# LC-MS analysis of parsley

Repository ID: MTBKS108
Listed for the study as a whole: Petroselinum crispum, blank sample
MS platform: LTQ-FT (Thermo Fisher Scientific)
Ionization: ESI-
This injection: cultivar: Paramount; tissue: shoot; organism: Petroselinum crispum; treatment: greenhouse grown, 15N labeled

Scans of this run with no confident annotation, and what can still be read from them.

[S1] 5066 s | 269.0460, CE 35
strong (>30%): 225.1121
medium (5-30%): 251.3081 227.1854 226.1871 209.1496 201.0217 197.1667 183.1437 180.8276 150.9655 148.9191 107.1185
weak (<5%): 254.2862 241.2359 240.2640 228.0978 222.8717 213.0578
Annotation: Ion formula C15H9O5-; adduct and structure open. Possibly formed in the source. Much of the strong signal is not assigned to this ion.

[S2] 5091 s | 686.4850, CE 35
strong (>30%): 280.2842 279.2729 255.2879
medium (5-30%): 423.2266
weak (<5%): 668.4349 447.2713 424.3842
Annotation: Best ion formula, uncertain: C38H70O8P-. What was isolated is the M+1 isotope of that ion.

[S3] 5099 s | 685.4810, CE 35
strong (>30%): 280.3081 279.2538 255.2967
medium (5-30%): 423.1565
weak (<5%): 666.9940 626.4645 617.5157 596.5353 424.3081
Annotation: Best ion formula, uncertain: C38H70O8P-. A better scan would help confirm this. Much of the strong signal is not assigned to this ion.

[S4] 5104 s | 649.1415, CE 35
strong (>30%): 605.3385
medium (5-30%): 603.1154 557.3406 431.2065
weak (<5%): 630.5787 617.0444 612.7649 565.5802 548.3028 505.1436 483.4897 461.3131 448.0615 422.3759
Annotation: Best ion formula, uncertain: C29H29O17-. A better scan would help confirm this. Much of the strong signal is not assigned to this ion.

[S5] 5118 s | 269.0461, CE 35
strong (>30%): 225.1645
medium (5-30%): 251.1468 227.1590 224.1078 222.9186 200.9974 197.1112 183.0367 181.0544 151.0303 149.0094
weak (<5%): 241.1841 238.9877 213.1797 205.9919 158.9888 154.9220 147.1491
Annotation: Best ion formula, uncertain: C15H9O5-. Possibly formed in the source. Much of the strong signal is not assigned to this ion.

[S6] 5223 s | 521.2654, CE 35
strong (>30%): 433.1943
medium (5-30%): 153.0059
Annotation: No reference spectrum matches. Candidate ion formulas, none certain: C22H43N4O6P2-, score 0.25.

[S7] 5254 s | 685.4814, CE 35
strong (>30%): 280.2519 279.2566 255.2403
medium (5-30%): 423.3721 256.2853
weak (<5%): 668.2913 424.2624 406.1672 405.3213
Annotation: Best ion formula, uncertain: C38H70O8P-. A better scan would help confirm this. Much of the strong signal is not assigned to this ion.

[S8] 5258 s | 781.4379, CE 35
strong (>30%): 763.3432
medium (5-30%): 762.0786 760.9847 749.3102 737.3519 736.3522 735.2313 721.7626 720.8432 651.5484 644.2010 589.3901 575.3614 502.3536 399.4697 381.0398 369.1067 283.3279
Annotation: Best ion formula, uncertain: C41H65O14-. Much of the strong signal is not assigned to this ion.

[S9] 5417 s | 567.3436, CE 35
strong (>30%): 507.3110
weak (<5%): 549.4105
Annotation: Best ion formula, uncertain: C33H47N2O6-. A better scan would help confirm this. Estimated probability 0.76.
Peak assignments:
507.3110: C32H43O5- loss of CH4N2O

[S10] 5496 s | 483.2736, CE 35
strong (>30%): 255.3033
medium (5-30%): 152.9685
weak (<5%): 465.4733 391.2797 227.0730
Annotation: Best ion formula, uncertain: C22H44O9P-. A better scan would help confirm this.

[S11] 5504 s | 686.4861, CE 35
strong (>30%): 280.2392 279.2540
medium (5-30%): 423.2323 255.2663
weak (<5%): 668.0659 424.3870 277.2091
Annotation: Best ion formula, uncertain: C38H70O8P-. What was isolated is the M+1 isotope of that ion.

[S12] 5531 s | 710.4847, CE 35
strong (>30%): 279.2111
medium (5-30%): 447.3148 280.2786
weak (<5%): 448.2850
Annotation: [M-H]- of C40H71O8P; a weak lead is CCCCCC=CCC=CCCCCCCCC(=O)OCC(COP(=O)(O)OC)OC(=O)CCCCCCCC=CCC=CCCCCC or something close to it. What was isolated is the M+1 isotope of that ion. Estimated probability 0.52.

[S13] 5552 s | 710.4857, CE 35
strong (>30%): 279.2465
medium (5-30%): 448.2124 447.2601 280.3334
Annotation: [M-H]- of C40H71O8P; a weak lead is CCCCCC=CCC=CCCCCCCCC(=O)OCC(COP(=O)(O)OC)OC(=O)CCCCCCCC=CCC=CCCCCC or something close to it. What was isolated is the M+1 isotope of that ion. Estimated probability 0.59.

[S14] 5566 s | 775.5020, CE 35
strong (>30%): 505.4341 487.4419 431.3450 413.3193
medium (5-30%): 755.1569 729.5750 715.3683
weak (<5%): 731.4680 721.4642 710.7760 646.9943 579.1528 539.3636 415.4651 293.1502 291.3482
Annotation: Best ion formula, uncertain: C44H71O11-. A better scan would help confirm this.

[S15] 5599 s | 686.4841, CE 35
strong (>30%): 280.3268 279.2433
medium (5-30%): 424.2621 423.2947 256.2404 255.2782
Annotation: Best ion formula, uncertain: C38H70O8P-. What was isolated is the M+1 isotope of that ion.
